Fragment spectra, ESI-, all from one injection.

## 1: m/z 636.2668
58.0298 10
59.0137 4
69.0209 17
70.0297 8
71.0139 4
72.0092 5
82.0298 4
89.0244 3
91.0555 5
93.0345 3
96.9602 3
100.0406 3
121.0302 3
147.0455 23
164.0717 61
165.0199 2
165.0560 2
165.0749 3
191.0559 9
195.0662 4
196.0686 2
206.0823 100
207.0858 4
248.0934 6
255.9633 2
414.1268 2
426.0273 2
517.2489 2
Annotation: By mass alone: 91.0555 C7H7-, 70.0297 C3H4NO-, 58.0298 C2H4NO-. Energy setting: 27.5.

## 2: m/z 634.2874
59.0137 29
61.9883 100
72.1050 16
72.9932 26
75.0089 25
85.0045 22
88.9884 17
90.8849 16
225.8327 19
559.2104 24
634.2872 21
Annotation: By mass alone: 75.0089 C2H3O3-, 72.9932 C2HO3-, 59.0137 C2H3O2-. Energy setting: 27.5.

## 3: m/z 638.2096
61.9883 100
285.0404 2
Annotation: Tentative formulas, best first: C29H36NO15- (score 0.89, explains 93%). Energy setting: 27.5.

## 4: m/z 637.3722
78.9591 100 O3P-
96.9697 8 H2O4P-
134.9853 3
152.9960 52 C3H6O5P-
201.1129 13 C10H17O4-
209.1182 21 C12H17O3-
227.1286 3
255.2328 75 C16H31O2-
256.2368 7
363.1208 5
381.1318 5 C15H26O9P-
391.2244 15
409.2356 7 C19H38O7P-
593.3453 3
619.3625 23 C31H56O10P- (H2O lost)
620.3671 4
637.3710 30 C31H58O11P- precursor
Annotation: Tentatively the lipid PA 28:1;O3 (C31H59O11P, [M-H]-). Energy setting: 27.5.

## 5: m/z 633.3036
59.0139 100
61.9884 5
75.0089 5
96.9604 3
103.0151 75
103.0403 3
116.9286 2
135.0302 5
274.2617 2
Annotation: Tentative formulas, best first: C33H49N2O6S2- (score 0.51, explains 84%); C32H45N2O11- (score 0.34, explains 80%). If right, neutral C33H50N2O6S2, [M-H]-. If C33H49N2O6S2-: assigned ions: 103.0151 C2H3N2O3-, 75.0089 C2H3O3-, 59.0139 C2H3O2-. Energy setting: 27.5.

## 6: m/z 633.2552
59.0138 100 C2H3O2-
61.9884 2
72.9930 4 C2HO3-
137.0607 4 C8H9O2-
161.0462 2
389.1244 4
513.2149 5 C28H33O9-
531.2238 18 C28H35O10-
532.2299 2
Annotation: [M-H]- of C32H42O13; best candidate, uncertain: CC(=O)OC1CC2C(C(O)C(=O)C3(O)CC4OC4C(OC(C)=O)C23C)C2C(O)C3C(C(C)C4OC45OC(=O)C(C)(O)C35C)C12C. Energy setting: 27.5.
Possible structures for C32H42O13 [M-H]- (probability): CC(=O)OC1CC2C(C(O)C(=O)C3(O)CC4OC4C(OC(C)=O)C23C)C2C(O)C3C(C(C)C4OC45OC(=O)C(C)(O)C35C)C12C: 60%; CC(=O)OC1C(OC(C)=O)C2(C)C(C(O)C3C2C(C)C=C2OC(=O)C(C)(O)C23C)C2C(=O)C(O)C3(O)CC4OC4C(O)C3(C)C12: 5%; CC(=O)OC1C(OC(C)=O)C2(C)C(C(O)C3C2C(C)C2OC24OC(=O)C(C)(O)C34C)C2C(=O)CC3(O)CC4OC4C(O)C3(C)C12: 4%; other: 31%

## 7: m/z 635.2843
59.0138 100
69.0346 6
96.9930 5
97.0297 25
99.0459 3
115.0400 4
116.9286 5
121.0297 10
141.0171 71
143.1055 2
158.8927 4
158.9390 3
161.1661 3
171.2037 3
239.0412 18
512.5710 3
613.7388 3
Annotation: By mass alone: 97.0297 C5H5O2-, 69.0346 C4H5O-, 59.0138 C2H3O2-. Energy setting: 27.5.

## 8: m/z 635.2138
121.0297 100 C7H5O2-
122.0329 3
383.1137 3
Annotation: Likely formula C34H36O12 ([M-H]-, ion C34H35O12-). Energy setting: 27.5.

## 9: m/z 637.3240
59.0138 17 C2H3O2-
61.9883 15
71.0139 16 C3H3O2-
73.0292 3
85.0294 5 C4H5O2-
87.0089 5 C3H3O3-
88.9881 8 C2HO4-
89.0245 6 C3H5O3-
101.0245 8 C4H5O3-
109.0659 3
113.0246 5 C5H5O3-
115.0556 3
125.0975 10 C8H13O-
185.1184 4 C10H17O3-
187.1488 5 C14H19-
209.1183 19 C12H17O3-
213.1289 6 C15H17O-
231.1387 12 C15H19O2-
235.0814 3
253.0926 3
339.2310 3
373.2401 3
383.2232 16 C24H31O4-
401.2337 17 C24H33O5-
419.2440 6 C24H35O6-
619.3129 100 C33H47O11- (H2O lost)
620.3163 15
637.3235 21 C33H49O12- precursor
Annotation: Tentative composition C33H49O12-. Energy setting: 27.5.

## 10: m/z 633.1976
61.9883 2
69.0999 9
93.0347 77 C6H5O-
135.0454 3
137.0246 100 C7H5O3-
138.0282 3
Annotation: Tentative composition C34H33O12-. Energy setting: 27.5.

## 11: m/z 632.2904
61.9884 3
120.0126 100 C3H6NO2S-
Annotation: Tentative composition C33H46NO9S-. Energy setting: 27.5.

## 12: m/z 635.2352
57.0345 4
59.0137 5 C2H3O2-
73.0295 7 C3H5O2-
95.0502 3
107.0505 3
149.0608 3
161.0970 3
179.1076 3
185.0608 3
205.0875 3
227.0354 8 C13H7O4-
255.0304 16
284.0329 15 C15H8O6-•
285.0403 26 C15H9O6-
289.1088 4 C16H17O5-
349.1818 4
363.1433 5
375.1600 4
393.1701 4
455.1689 10
473.1818 5 C25H29O9-
487.2357 5 C27H35O8-
495.2057 5
513.2141 17 C28H33O9-
531.2211 9
557.2024 11 C29H33O11- (C2H6O3 lost)
575.2138 100 C29H35O12- (C2H4O2 lost)
576.2176 17
Annotation: Tentative composition C31H39O14-. Energy setting: 27.5.

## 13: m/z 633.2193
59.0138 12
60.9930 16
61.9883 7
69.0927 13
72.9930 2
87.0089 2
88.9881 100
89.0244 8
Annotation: By mass alone: 89.0244 C3H5O3-, 59.0138 C2H3O2-. Energy setting: 27.5.

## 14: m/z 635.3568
78.9591 87 O3P-
96.9697 7 H2O4P-
108.8549 2
152.9960 65 C3H6O5P-
171.0060 3
171.1028 100 C9H15O3-
172.1063 4
225.1130 8 C12H17O4-
227.0327 3
253.2174 15 C16H29O2-
255.2330 47 C16H31O2-
256.2360 6
379.1163 2
391.2240 11
399.1429 60 C15H28O10P-
400.1451 6
409.2355 6 C19H38O7P-
617.3441 5
635.3533 28 C31H56O11P- precursor
Annotation: Tentative composition C31H56O11P-. Energy setting: 27.5.

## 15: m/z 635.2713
59.0138 100 C2H3O2-
61.9883 6
68.9802 10
Annotation: Tentative composition C32H43O13-. Energy setting: 27.5.
Possible structures for C31H42O11 [M+HCOO]- (probability): CC(=O)OC(C1CC(C)C(=O)O1)C(C)C1C2C3(O)OC4(CCC12C)C(CCC1C(C)(C)OC2CC(=O)OC21C4O)C3=O: 11%; other: 89%

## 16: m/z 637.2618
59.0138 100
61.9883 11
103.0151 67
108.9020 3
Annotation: Tentative formulas, best first: C30H41N2O13- (score 0.31, explains 83%). By mass alone: 59.0138 C2H3O2-. Energy setting: 27.5.

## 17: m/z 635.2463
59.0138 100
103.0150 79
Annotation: Tentative formulas, best first: C30H39N2O13- (score 0.48, explains 87%). By mass alone: 59.0138 C2H3O2-. Energy setting: 27.5.

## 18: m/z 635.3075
59.0137 15 C2H3O2-
61.9883 30
71.0138 11 C3H3O2-
73.0294 3 C3H5O2-
83.0501 4 C5H7O-
85.0295 3 C4H5O2-
87.0087 4 C3H3O3-
89.0248 6 C3H5O3-
101.0246 6 C4H5O3-
109.0660 10 C7H9O-
113.0245 6 C5H5O3-
125.0971 5 C8H13O-
163.1132 7 C11H15O-
191.1076 3 C12H15O2-
207.1027 11 C12H15O3-
209.1185 33 C12H17O3-
229.1223 3
235.0820 4 C9H15O7-
247.1343 5 C15H19O3-
355.2286 5 C23H31O3-
381.2079 7 C24H29O4-
399.2177 31 C24H31O5-
400.2206 4
417.2286 24 C24H33O6-
418.2301 3
473.2523 3
547.2521 4
635.3052 100 C33H47O12- precursor
Annotation: Tentative composition C33H47O12-. Energy setting: 27.5.

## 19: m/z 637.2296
121.0295 3
209.1184 5 C12H17O3-
258.0162 3
271.0254 2
279.1031 3
285.0410 2
286.0120 5
301.0356 6 C15H9O7-
307.0976 33 C19H15O4-
308.1016 2
309.0770 10 C18H13O5-
310.0826 2
324.0991 3
326.0790 3
337.0717 12 C19H13O6-
337.1092 8 C20H17O5-
338.0782 5
339.0871 7 C19H15O6-
341.1023 4
352.0946 3
353.1007 2
355.0826 2
367.1196 3
370.1046 3
385.1295 100 C21H21O7-
386.1328 10
507.1661 26 C28H27O9-
508.1679 4
Annotation: Tentative composition C34H37O12-. Energy setting: 27.5.

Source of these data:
Species named by the depositors: Schisandra chinensis
Mass spectrometer: Q Exactive
Project: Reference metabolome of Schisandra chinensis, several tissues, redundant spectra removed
